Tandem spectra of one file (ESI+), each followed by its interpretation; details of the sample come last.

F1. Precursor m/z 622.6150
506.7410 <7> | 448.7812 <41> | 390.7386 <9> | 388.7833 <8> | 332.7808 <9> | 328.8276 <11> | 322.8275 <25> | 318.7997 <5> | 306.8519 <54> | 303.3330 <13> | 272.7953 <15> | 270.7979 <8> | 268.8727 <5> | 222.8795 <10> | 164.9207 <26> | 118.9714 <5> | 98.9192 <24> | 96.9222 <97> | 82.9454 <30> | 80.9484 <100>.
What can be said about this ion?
Reads as inorganic or metal-containing ion. Estimated probability 0.65. Observed at 0.7 min.

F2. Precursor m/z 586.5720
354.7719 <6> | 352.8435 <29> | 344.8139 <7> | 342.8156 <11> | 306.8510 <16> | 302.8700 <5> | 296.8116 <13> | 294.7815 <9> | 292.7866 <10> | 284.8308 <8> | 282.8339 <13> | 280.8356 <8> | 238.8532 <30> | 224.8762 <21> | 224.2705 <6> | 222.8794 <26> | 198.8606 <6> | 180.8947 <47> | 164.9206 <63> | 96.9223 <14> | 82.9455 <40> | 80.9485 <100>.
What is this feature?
Reads as inorganic or metal-containing ion. Estimated probability 0.65. Observed at 0.7 min.

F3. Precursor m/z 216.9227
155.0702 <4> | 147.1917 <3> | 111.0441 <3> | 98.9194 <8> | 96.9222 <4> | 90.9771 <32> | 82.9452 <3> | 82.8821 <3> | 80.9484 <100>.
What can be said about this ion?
Reads as salt cluster ion (C2O2ClF3Na3+). Estimated probability 0.97. Observed at 0.7 min.

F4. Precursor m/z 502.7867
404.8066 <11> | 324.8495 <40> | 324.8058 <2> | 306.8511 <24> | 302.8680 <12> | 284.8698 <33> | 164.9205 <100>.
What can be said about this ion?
Reads as inorganic or metal-containing ion. Estimated probability 0.80. Observed at 0.8 min.

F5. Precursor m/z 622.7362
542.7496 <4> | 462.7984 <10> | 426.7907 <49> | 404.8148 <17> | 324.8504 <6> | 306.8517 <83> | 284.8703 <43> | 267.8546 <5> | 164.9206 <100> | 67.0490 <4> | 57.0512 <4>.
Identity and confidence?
Reads as inorganic or metal-containing ion. Estimated probability 0.80. Observed at 0.8 min.

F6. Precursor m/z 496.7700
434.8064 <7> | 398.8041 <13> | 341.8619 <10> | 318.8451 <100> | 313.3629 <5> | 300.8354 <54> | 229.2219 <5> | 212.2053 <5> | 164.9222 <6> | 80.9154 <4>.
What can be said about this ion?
Reads as inorganic or metal-containing ion. Estimated probability 0.65. Observed at 0.8 min.

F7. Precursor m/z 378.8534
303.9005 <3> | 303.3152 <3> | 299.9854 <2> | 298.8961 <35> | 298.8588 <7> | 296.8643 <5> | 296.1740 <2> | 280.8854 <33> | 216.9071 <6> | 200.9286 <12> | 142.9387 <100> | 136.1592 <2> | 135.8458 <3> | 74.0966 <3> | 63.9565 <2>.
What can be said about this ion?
Reads as inorganic or metal-containing ion. Estimated probability 0.80. Observed at 0.8 min.

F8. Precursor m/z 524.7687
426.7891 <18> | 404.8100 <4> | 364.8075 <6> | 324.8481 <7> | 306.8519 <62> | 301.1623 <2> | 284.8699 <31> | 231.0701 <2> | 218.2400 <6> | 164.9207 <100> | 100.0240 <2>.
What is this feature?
Reads as inorganic or metal-containing ion. Estimated probability 0.80. Observed at 0.8 min.

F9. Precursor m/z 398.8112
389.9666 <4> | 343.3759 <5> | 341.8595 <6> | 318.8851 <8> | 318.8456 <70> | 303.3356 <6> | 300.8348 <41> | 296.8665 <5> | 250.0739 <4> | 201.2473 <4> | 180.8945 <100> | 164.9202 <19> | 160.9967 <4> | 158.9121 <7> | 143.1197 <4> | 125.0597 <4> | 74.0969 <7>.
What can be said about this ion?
Reads as inorganic or metal-containing ion. Estimated probability 0.65. Observed at 0.8 min.

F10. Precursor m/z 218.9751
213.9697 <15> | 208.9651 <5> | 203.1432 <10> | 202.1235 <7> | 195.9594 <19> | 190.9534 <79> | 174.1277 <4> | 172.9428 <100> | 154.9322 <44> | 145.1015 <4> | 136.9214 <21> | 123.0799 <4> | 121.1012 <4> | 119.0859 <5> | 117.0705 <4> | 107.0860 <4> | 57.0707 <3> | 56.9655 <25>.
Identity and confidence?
Reads as inorganic or metal-containing ion. Estimated probability 0.80. Observed at 0.9 min.

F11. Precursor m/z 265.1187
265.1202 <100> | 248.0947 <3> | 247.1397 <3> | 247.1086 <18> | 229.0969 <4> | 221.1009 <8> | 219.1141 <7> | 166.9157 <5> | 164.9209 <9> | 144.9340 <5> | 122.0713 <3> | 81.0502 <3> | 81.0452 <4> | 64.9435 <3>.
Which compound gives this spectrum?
Ion formula C13H17N2O4+; adduct and structure open. A better scan would help confirm this. Observed at 1.0 min.

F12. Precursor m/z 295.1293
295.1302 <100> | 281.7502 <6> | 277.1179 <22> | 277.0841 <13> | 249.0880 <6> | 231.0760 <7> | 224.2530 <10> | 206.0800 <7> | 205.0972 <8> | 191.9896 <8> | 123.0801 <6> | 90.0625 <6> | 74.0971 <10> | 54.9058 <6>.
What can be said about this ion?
Tentative composition C14H19N2O5+. A better scan would help confirm this. Observed at 1.0 min.

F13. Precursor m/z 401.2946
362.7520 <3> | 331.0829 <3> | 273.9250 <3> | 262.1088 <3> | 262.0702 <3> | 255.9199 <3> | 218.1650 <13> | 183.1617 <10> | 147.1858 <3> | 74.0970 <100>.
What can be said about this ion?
Low-mass fragments fit 74.0970 C4H12N+. Candidate ion formulas, none certain: C28H37N2+, score 0.15. Observed at 1.1 min.

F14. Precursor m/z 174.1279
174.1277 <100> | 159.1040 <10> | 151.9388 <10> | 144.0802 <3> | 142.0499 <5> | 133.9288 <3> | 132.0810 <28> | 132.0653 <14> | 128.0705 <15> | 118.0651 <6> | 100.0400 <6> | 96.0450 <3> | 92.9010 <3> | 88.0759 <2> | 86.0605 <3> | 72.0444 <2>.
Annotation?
Likely formula C12H15N ([M+H]+, ion C12H16N+). Observed at 1.2 min.

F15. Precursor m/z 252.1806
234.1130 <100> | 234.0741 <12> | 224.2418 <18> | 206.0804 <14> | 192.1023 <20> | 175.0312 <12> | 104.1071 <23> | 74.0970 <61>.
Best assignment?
Low-mass fragments fit 104.1071 C5H14NO+, 74.0970 C4H12N+. Commonly read as 104.1071 (choline), though other structures fit. Observed at 1.3 min.

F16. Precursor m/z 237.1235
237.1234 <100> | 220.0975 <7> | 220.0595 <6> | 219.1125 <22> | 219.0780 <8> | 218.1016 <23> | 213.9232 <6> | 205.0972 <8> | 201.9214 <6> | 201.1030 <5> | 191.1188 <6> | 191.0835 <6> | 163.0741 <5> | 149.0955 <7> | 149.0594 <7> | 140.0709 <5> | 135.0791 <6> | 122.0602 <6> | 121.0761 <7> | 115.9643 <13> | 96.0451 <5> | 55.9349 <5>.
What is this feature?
Tentative composition C12H17N2O3+. Observed at 1.4 min.

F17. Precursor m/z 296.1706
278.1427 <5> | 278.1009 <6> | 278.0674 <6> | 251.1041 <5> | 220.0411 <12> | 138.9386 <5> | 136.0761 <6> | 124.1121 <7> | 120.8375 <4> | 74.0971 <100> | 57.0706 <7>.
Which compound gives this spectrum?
Low-mass fragments fit 74.0971 C4H12N+. Candidate ion formulas, none certain: C12H26NO7+, score 0.46. Observed at 1.5 min.

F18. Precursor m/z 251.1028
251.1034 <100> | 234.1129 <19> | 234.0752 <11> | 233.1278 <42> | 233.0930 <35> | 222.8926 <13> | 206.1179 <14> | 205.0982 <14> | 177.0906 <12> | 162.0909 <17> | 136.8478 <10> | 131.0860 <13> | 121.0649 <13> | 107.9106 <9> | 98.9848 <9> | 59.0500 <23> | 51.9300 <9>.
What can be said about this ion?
Ion formula C12H15N2O4+; adduct and structure open. A better scan would help confirm this. Observed at 1.6 min.

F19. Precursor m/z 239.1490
221.1285 <5> | 221.0920 <3> | 218.7843 <10> | 193.2112 <3> | 193.0862 <4> | 147.0810 <4> | 133.0863 <22> = C6H13O3+ | 130.1592 <4> | 117.9606 <3> | 105.0704 <5> = C8H9+ | 89.0603 <100> = C4H9O2+ | 85.0461 <3> | 81.0702 <3>.
What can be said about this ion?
Tentative composition C10H23O6+. Possibly formed in the source. Estimated probability 0.90. Observed at 1.8 min.

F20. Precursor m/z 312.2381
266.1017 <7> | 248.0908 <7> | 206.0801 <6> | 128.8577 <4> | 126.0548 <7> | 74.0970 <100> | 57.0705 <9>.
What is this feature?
Low-mass fragments fit 74.0970 C4H12N+, 57.0705 C4H9+. Observed at 1.8 min.

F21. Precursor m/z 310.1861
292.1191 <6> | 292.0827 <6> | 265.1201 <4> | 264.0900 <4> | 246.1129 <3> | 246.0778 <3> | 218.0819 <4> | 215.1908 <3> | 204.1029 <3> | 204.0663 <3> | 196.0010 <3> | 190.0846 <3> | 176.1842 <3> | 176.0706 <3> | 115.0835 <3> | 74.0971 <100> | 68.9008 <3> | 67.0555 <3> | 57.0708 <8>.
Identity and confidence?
Low-mass fragments fit 74.0971 C4H12N+. Candidate ion formulas, none certain: C13H28NO7+, score 0.11. Observed at 1.9 min.

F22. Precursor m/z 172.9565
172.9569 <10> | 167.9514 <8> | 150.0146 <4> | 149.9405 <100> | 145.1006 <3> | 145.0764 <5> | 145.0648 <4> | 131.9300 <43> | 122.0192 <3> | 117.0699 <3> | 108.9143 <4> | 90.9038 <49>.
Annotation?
Reads as inorganic or metal-containing ion. Estimated probability 0.80. Observed at 2.0 min.

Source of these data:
Source given for the study: environmental samples
Mass spectrometer: Q Exactive HF
Preparation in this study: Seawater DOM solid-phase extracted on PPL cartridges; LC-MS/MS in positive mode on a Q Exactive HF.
Method: LC-MS/MS positive mode, Q Exactive HF
Material: seawater dissolved organic matter
Setting: incubation experiment E3
Extract: PPL solid-phase extraction
Dataset: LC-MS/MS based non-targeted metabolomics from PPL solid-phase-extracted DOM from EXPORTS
